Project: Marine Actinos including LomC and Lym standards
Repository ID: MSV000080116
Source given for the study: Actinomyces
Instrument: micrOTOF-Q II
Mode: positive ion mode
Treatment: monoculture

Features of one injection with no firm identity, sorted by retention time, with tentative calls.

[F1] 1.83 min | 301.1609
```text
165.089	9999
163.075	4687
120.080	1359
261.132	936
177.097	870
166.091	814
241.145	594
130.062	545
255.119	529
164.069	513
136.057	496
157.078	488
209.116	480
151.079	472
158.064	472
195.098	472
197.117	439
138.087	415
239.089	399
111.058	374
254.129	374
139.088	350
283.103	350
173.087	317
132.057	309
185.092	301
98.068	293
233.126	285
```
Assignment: Candidate ion formulas, none certain: C14H25N2O3S+ (score 0.09, explains 77%).

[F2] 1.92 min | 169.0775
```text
169.078	9999 C11H9N2+ precursor
115.055	2514 C9H7+
142.066	828 C10H8N+
116.054	259
143.066	234
140.054	156
141.062	149
91.050	82
128.058	65
160.075	65
167.066	61
117.061	57
```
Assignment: [M+H]+ of C11H8N2; best candidate, uncertain: Norharman, c1ccc2c(c1)[nH]c1cnccc12. This scan alone may not settle the call. Estimated probability 0.51.
Structure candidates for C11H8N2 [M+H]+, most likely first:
- Norharman, c1ccc2c(c1)[nH]c1cnccc12, p=51%
- 5-Carboline, c1ccc2c(c1)[nH]c1ccncc12, p=4%
- none of these, p=45%

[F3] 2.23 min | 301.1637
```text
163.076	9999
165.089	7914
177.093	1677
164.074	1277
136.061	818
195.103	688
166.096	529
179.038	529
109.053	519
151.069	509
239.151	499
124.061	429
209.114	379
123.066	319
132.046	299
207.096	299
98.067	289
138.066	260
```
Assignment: C11H21N6O4+; most likely C11H20N6O4 as [M+H]+. No structure assigned. This scan alone may not settle the call. Estimated probability 0.88.
Structure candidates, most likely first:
- COCNc1nc(N(CO)COC)nc(N(CO)COC)n1 as [M+H-H2O]+, p=15%
- COCNc1nc(NC(C)=O)nc(N(COC)COC)n1 as [M+H]+, p=6%
- COCN(CO)c1nc(NCO)nc(N(COC)COC)n1 as [M+H-H2O]+, p=5%
- COCNc1nc(N(C)COC)nc(N(C=O)COC)n1 as [M+H]+, p=3%
- none of these, p=71%

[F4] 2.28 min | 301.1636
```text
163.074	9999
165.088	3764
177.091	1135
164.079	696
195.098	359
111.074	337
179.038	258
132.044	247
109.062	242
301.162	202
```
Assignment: C11H21N6O4+; most likely C11H20N6O4 as [M+H]+. No structure assigned. This scan alone may not settle the call. Estimated probability 0.80.
Structure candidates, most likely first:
- COCNc1nc(N(CO)COC)nc(N(CO)COC)n1 as [M+H-H2O]+, p=13%
- COCNc1nc(NC(C)=O)nc(N(COC)COC)n1 as [M+H]+, p=5%
- COCN(CO)c1nc(NCO)nc(N(COC)COC)n1 as [M+H-H2O]+, p=5%
- COCNc1nc(N(C)COC)nc(N(C=O)COC)n1 as [M+H]+, p=3%
- none of these, p=74%

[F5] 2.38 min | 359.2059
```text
177.090	9999
163.073	1625
178.094	1273
253.143	895 C10H17N6O2+
225.109	352
222.110	347
148.066	295
209.110	269
123.066	264
330.192	259
239.123	248
207.095	243
157.077	238
150.078	233
263.107	223
```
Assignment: [M+H-H2O]+ of C14H28N6O6; a weak lead is COCN(CO)c1nc(N(COC)COC)nc(N(COC)COC)n1 or something close to it. This scan alone may not settle the call. Estimated probability 0.69.
Structure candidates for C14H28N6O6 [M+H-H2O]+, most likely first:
- COCN(CO)c1nc(N(COC)COC)nc(N(COC)COC)n1, p=27%
- none of these, p=73%

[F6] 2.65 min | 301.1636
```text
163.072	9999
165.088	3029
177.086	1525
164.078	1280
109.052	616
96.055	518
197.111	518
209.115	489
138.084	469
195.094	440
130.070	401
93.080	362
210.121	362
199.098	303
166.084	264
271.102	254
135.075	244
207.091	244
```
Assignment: No annotation.

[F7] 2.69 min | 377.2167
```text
177.090	9999
163.074	8227
207.100	1548
239.123	961 C8H19N2O6+
178.092	958
209.114	630 C7H17N2O5+
253.143	604
164.077	596
285.171	358
208.102	317
269.142	291
283.165	216
```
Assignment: Likely COCN(CO)c1nc(N(COC)COC)nc(N(COC)COC)n1 (C14H28N6O6, [M+H]+). Estimated probability 0.86.
Structure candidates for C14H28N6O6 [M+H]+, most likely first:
- COCN(CO)c1nc(N(COC)COC)nc(N(COC)COC)n1, p=86%
- COCN(COC)c1nc(N(COC)COC)nc(N(COC)OC)n1, p=3%
- none of these, p=11%

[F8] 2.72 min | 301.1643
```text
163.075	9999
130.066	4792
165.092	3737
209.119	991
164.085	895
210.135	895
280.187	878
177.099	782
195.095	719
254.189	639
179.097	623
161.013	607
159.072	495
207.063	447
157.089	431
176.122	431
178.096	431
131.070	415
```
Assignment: No annotation.

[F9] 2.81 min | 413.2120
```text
413.214	9999 C15H30N6NaO6+ precursor
381.184	1481 C14H26N6NaO5+
337.154	626
369.179	589 C14H26N4NaO6+
177.096	515
383.200	497 C14H28N6NaO5+
163.068	432
411.216	414
340.144	395
165.085	368
353.176	350
305.143	239
151.078	230
```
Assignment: [M+Na]+ of C15H30N6O6; best candidate, uncertain: Hexa(methoxymethyl)melamine, COCN(COC)c1nc(N(COC)COC)nc(N(COC)COC)n1. Estimated probability 0.70.

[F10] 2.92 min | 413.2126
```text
413.215	9999 C15H30N6NaO6+ precursor
381.189	2018 C14H26N6NaO5+
337.167	946
369.184	878 C13H26N6NaO5+
382.183	656
351.176	598
383.198	550 C14H28N6NaO5+
239.136	521
177.091	492
165.082	473
338.141	473 C12H21N5NaO5+
261.117	463
313.189	396 C14H25N4O4+
384.215	396
195.104	367 C11H15O3+
333.071	357
306.148	319
249.080	290 C5H14N4NaO6+
293.127	270 C13H17N4O4+
143.009	251
```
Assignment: [M+Na]+ of C15H30N6O6; best candidate, uncertain: Hexa(methoxymethyl)melamine, COCN(COC)c1nc(N(COC)COC)nc(N(COC)COC)n1. Estimated probability 0.70.

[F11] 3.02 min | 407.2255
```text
163.072	9999
177.089	5131
207.099	2163
239.127	1445
209.118	1416
285.171	887
253.147	882
164.077	778
178.091	688
283.150	633 C10H23N2O7+
240.121	339
223.104	334
165.087	314
269.138	309
208.102	279
354.273	264
179.101	239
```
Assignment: C15H31N6O7+; most likely C15H30N6O7 as [M+H]+. No structure assigned. This scan alone may not settle the call. Estimated probability 0.70.
Structure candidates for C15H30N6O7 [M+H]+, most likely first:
- COCOCN(COC)c1nc(N(CO)COC)nc(N(COC)COC)n1, p=31%
- none of these, p=69%

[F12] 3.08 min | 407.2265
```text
177.090	9999
163.073	8232
207.100	4397
239.126	2795
253.147	1726
269.129	1260
164.077	1041
209.123	822 C6H17N4O4+
283.157	767
178.096	685
386.230	657
95.084	575
208.097	534 C11H14NO3+
333.265	534
189.129	507
354.266	507
151.072	479
240.131	479
179.111	466
175.118	425 C6H15N4O2+
202.081	411 C7H12N3O4+
210.099	411
337.251	397
193.113	356
```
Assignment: C15H31N6O7+; most likely C15H30N6O7 as [M+H]+. No structure assigned. This scan alone may not settle the call. Estimated probability 0.70.
Structure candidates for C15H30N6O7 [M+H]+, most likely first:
- COCOCN(COC)c1nc(N(CO)COC)nc(N(COC)COC)n1, p=31%
- none of these, p=69%

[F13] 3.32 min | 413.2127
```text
413.213	9999 C15H30N6NaO6+ precursor
163.071	2403
177.092	2016
151.070	1752
207.104	1691
381.189	1670 C14H26N6NaO5+
165.094	1487
169.075	1039
179.014	978
316.973	794
411.154	774
208.086	733
369.195	652
325.156	631
345.140	590
351.206	590
164.064	570
181.102	570
387.204	570
185.086	550
350.148	550
353.154	550 C12H22N6NaO5+
382.226	550
383.212	550
410.236	529
283.145	509
```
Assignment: Likely Hexa(methoxymethyl)melamine, COCN(COC)c1nc(N(COC)COC)nc(N(COC)COC)n1 (C15H30N6O6, [M+Na]+). Class: Organonitrogen compounds. This ion alone may not settle the call. Estimated probability 0.77.

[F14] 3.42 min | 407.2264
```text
177.090	9999
163.074	3916
207.100	2978
253.140	1362 C9H21N2O6+
354.273	1089
178.092	1047
337.254	706
208.113	621
283.155	604
151.073	570
185.134	536
251.089	536 C8H15N2O7+
269.134	519 C9H21N2O7+
195.111	468
355.310	451
293.209	434
227.151	417 C10H19N4O2+
302.116	417
320.250	417
317.234	409
209.119	400
121.097	383
254.149	383
93.068	374
199.153	366
213.173	357
138.038	341
223.154	341
```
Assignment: C15H31N6O7+; most likely C15H30N6O7 as [M+H]+. No structure assigned. This scan alone may not settle the call. Estimated probability 0.70.
Structure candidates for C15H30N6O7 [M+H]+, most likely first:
- COCOCN(COC)c1nc(N(CO)COC)nc(N(COC)COC)n1, p=31%
- none of these, p=69%

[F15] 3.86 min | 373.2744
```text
355.265	9999 C24H35O2+
270.244	3337
356.268	2717
254.205	2040
253.145	1626
271.157	1359
273.185	1267 C18H25O2+
239.178	1198 C18H23+
213.168	1102
245.156	1067 C16H21O2+
145.105	957
199.155	876
119.087	807 C9H11+
171.122	784
227.164	685 C13H23O3+
99.080	643 C6H11O+
255.201	597
185.133	589 C14H17+
209.129	559
237.163	559
371.241	555
159.119	536
319.254	517
339.187	517
357.273	513
133.100	505 C10H13+
241.191	482
105.069	463 C8H9+
```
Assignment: Tentative composition C24H37O3+. Estimated probability 0.84.

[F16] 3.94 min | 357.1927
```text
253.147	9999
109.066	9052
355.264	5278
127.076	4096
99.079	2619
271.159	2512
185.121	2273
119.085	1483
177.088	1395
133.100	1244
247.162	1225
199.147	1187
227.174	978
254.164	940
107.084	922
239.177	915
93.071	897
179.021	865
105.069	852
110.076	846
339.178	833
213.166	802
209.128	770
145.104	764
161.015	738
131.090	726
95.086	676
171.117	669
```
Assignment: Tentative composition C18H29O7+. The call may need more than this one scan. Some main peaks are unassigned, so the spectrum may be mixed.

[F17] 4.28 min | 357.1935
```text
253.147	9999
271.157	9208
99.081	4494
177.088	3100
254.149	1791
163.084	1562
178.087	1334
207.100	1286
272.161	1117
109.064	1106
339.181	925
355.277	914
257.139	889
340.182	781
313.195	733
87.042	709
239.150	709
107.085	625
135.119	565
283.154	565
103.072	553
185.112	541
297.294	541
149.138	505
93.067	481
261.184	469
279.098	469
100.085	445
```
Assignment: Candidate ion formulas, none certain: C19H25N4O3+ (score 0.53, explains 90%); C17H30N2O4P+ (score 0.30, explains 86%). The first would be C19H24N4O3 as [M+H]+. Assuming C19H25N4O3+: main product ions: 339.181 C19H23N4O2+, 283.154 C16H19N4O+, 271.157 C15H19N4O+, 261.184 C17H25O2+, 257.139 C14H17N4O+, 253.147 C15H17N4+, 239.150 C11H19N4O2+, 178.087 C10H12NO2+, 163.084 C4H11N4O3+, 149.138 C5H17N4O+, 109.064 C7H9O+, 107.085 C8H11+, 99.081 C6H11O+, 93.067 C2H9N2O2+.

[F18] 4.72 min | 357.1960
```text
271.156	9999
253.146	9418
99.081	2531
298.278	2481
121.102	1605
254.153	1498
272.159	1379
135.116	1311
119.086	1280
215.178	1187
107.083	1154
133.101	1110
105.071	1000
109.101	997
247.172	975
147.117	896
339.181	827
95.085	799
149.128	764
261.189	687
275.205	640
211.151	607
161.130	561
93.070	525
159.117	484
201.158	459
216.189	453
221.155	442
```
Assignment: Candidate ion formulas, none certain: C17H30N2O4P+ (score 0.20, explains 91%).

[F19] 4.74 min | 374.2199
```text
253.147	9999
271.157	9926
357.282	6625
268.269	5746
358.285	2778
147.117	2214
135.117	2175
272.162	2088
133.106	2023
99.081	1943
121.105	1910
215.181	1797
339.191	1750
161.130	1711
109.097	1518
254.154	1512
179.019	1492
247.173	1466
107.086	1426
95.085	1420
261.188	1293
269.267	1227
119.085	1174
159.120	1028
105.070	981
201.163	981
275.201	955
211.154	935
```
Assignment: Small ions: 107.086 C8H11+.
